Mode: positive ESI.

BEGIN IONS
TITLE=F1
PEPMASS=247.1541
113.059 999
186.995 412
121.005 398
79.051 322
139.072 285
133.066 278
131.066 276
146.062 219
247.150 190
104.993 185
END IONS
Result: No annotation. Retention time: 29 s.

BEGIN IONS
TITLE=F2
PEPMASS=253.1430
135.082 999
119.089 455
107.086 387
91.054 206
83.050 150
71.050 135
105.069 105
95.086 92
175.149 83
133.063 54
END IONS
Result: Losses from the precursor: C6H10O4 to 107.086. Low-mass fragments fit 135.082 C9H11O+, 107.086 C8H11+, 95.086 C7H11+, 83.050 C5H7O+, 71.050 C4H7O+. Retention time: 29 s.

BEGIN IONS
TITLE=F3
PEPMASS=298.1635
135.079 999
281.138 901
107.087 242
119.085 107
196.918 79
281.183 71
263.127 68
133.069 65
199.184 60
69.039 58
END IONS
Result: Best ion formula, uncertain: C15H24NO5+. Another ion of the same compound would help confirm this. Retention time: 30 s.

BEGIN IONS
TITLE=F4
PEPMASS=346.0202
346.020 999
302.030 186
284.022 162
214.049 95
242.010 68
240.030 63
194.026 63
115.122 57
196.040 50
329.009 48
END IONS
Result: Likely metal adduct ion. Retention time: 30 s.

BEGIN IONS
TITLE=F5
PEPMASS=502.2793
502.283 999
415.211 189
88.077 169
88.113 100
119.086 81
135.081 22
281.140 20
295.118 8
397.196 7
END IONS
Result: Low-mass fragments fit 119.086 C9H11+, 88.113 C5H14N+. Retention time: 31 s.

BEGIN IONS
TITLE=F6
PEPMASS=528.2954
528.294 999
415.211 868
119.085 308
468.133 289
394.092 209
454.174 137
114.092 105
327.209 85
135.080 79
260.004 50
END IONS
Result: Low-mass fragments fit 119.085 C9H11+, 114.092 C6H12NO+. Retention time: 32 s.

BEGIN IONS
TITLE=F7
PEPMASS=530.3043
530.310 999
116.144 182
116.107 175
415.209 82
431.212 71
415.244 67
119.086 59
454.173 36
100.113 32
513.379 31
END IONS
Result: Low-mass fragments fit 119.086 C9H11+, 116.144 C7H18N+, 100.113 C6H14N+. Retention time: 33 s.

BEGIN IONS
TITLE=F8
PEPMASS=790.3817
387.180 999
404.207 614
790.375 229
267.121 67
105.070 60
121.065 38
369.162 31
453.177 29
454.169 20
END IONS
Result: Best ion formula, uncertain: C44H56NO12+. Another ion of the same compound would help confirm this. Retention time: 33 s.
Annotated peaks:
- 790.375 = C44H56NO12+ precursor
- 404.207 = C22H30NO6+
- 387.180 = C22H27O6+
- 105.070 = C8H9+

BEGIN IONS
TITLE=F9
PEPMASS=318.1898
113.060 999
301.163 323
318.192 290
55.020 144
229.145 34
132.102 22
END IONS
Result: Losses from the precursor: NH3 to 301.163. Tentative formulas, best first: C15H28NO6+ 0.80. Assuming C15H28NO6+: assigned ions: 301.163 C15H25O6+, 113.060 C6H9O2+. Retention time: 34 s.

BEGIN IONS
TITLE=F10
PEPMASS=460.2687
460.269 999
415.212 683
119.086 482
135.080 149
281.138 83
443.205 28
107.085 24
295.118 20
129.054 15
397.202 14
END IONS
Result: Best ion formula, uncertain: C26H38NO6+. Retention time: 35 s.
Annotated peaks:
- 460.269 = C26H38NO6+ precursor
- 415.212 = C24H31O6+ loss of C2H7N
- 281.138 = C15H21O5+
- 135.080 = C9H11O+
- 119.086 = C9H11+

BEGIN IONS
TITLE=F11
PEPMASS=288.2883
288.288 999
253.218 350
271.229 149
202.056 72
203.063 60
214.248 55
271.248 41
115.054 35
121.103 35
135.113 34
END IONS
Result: Not annotated. Retention time: 37 s.

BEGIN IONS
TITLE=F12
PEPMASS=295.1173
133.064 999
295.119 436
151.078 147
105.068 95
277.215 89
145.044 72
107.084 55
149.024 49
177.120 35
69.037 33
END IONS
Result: Best ion formula, uncertain: C15H19O6+. Another ion of the same compound would help confirm this. Retention time: 37 s.

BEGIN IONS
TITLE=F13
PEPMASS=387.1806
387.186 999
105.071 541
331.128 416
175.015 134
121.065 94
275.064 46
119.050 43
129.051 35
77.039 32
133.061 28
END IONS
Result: Low-mass fragments fit 105.071 C8H9+, 77.039 C6H5+. Retention time: 37 s.

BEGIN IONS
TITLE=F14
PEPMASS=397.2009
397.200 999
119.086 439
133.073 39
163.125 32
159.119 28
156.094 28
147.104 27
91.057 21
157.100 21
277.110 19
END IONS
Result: The ion is C24H29O5+. This scan alone may not settle the call. Retention time: 37 s.
Annotated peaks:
- 397.200 = C24H29O5+ precursor
- 119.086 = C9H11+

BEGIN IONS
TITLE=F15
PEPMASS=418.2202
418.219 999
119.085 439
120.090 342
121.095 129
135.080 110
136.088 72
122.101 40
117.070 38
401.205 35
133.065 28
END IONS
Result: Low-mass fragments fit 119.085 C9H11+, 117.070 C9H9+. Retention time: 38 s.

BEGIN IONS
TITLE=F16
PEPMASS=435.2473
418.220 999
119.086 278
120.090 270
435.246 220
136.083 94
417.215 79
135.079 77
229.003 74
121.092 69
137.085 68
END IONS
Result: Losses from the precursor: NH3 to 418.220. Low-mass fragments fit 119.086 C9H11+. Retention time: 38 s.

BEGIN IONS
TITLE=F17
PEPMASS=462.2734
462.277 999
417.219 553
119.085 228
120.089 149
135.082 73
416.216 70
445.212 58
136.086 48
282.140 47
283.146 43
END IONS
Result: Losses from the precursor: C2H7N to 417.219. Low-mass fragments fit 135.082 C9H11O+, 119.085 C9H11+. Retention time: 38 s.

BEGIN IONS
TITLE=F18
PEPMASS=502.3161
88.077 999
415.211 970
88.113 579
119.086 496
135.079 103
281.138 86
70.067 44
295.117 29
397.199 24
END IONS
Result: Tentative formulas, best first: C29H44NO6+ 0.68. Assuming C29H44NO6+: fragment formulas: 415.211 C24H31O6+, 281.138 C15H21O5+, 119.086 C9H11+. Retention time: 40 s.

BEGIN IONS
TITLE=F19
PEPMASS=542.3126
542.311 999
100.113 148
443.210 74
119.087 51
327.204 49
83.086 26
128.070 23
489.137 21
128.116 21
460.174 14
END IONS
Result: Low-mass fragments fit 119.087 C9H11+, 100.113 C6H14N+, 83.086 C6H11+. Retention time: 41 s.

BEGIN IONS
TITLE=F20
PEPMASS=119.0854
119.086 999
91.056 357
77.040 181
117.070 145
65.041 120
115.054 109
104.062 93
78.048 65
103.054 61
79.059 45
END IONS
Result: Best ion formula, uncertain: C9H11+. Possibly formed in the source. Retention time: 42 s.

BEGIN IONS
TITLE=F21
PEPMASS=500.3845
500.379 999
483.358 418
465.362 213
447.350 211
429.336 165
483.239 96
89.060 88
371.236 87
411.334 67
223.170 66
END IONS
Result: Losses from the precursor: NH3 to 483.358. Low-mass fragments fit 89.060 C4H9O2+. Possible markers: 89.060 (polyethylene glycol unit). Retention time: 43 s.

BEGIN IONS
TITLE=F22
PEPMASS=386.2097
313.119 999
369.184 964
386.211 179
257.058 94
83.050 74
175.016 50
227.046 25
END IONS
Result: Best ion formula, uncertain: C19H33NO5P+. Retention time: 45 s.
Annotated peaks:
- 386.211 = C19H33NO5P+ precursor
- 369.184 = C19H30O5P+ loss of NH3
- 313.119 = C15H22O5P+ loss of C4H11N
- 257.058 = C11H14O5P+
- 175.016 = C6H8O4P+
- 83.050 = C5H7O+

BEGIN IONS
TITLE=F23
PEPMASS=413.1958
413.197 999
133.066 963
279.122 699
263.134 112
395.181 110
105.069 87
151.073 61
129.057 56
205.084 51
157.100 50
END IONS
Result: Best ion formula, uncertain: C24H29O6+. Another ion of the same compound would help confirm this. Retention time: 45 s.
Annotated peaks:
- 413.197 = C24H29O6+ precursor
- 279.122 = C15H19O5+
- 133.066 = C9H9O+

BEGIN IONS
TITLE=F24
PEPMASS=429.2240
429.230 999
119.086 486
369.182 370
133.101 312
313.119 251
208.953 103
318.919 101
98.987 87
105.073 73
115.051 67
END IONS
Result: Low-mass fragments fit 133.101 C10H13+, 119.086 C9H11+. Retention time: 46 s.

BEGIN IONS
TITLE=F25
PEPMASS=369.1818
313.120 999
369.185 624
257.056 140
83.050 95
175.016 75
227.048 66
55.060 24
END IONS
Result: Best ion formula, uncertain: C21H25N2O4+. Retention time: 47 s.
Annotated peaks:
- 369.185 = C21H25N2O4+ precursor
- 313.120 = C17H17N2O4+ loss of C4H8
- 257.056 = C13H9N2O4+
- 83.050 = C5H7O+

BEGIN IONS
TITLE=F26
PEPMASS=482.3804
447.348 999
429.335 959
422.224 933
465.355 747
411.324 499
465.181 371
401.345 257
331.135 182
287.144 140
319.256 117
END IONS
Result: Losses from the precursor: NH3 to 465.355. Retention time: 48 s.

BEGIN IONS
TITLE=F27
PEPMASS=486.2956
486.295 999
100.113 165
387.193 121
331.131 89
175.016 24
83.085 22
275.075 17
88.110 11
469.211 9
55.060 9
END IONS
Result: Low-mass fragments fit 100.113 C6H14N+, 83.085 C6H11+. Tentative formulas, best first: C23H46NNaO6P+ 0.32. Retention time: 48 s.

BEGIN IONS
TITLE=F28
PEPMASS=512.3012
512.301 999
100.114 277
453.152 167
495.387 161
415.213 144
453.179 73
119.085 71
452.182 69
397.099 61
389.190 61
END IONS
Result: Low-mass fragments fit 119.085 C9H11+. Retention time: 49 s.

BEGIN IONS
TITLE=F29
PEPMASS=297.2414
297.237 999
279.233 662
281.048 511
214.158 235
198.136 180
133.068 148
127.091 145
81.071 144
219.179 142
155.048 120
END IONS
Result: Losses from the precursor: H2O to 279.233. Low-mass fragments fit 81.071 C6H9+. Retention time: 50 s.

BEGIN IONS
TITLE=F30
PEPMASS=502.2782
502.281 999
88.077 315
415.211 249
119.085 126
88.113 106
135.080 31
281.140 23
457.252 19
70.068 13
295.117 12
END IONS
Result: Low-mass fragments fit 119.085 C9H11+, 88.113 C5H14N+, 88.077 C4H10NO+. Retention time: 51 s.

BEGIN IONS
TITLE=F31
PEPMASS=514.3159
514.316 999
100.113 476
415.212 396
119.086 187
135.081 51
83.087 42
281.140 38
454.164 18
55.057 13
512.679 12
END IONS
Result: Low-mass fragments fit 119.086 C9H11+, 100.113 C6H14N+, 83.087 C6H11+. Tentative formulas, best first: C30H44NO6+ 0.50. Retention time: 51 s.

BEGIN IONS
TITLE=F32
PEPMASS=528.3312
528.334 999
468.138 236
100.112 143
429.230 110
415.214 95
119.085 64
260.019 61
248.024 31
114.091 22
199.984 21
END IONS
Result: Low-mass fragments fit 119.085 C9H11+, 100.112 C6H14N+. Retention time: 51 s.

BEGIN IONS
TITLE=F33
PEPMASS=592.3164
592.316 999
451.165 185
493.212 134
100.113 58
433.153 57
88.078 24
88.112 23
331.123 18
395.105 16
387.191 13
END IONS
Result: Low-mass fragments fit 100.113 C6H14N+, 88.112 C5H14N+. Retention time: 52 s.

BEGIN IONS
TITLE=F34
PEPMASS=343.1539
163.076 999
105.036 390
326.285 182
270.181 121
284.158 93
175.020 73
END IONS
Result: Tentatively Di(propylene glycol) dibenzoate, CC(COCC(C)OC(=O)c1ccccc1)OC(=O)c1ccccc1 (C20H22O5, [M+H]+). Retention time: 52 s.
Structure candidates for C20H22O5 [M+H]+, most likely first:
- Di(propylene glycol) dibenzoate, CC(COCC(C)OC(=O)c1ccccc1)OC(=O)c1ccccc1 (62%)
- 2-(2-benzoyloxypropoxy)propyl benzoate, CC(COC(=O)c1ccccc1)OCC(C)OC(=O)c1ccccc1 (11%)
- 3-(3-benzoyloxypropoxy)propyl benzoate, O=C(OCCCOCCCOC(=O)c1ccccc1)c1ccccc1 (10%)
- 3-(2-benzoyloxypropoxy)propyl benzoate, CC(COCCCOC(=O)c1ccccc1)OC(=O)c1ccccc1 (4%)
- none of these (13%)
Annotated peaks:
- 163.076 = C10H11O2+

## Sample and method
Sample origin: Homo sapiens
Clinical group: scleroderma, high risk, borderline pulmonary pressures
Material: plasma
Treatment: rest
Method: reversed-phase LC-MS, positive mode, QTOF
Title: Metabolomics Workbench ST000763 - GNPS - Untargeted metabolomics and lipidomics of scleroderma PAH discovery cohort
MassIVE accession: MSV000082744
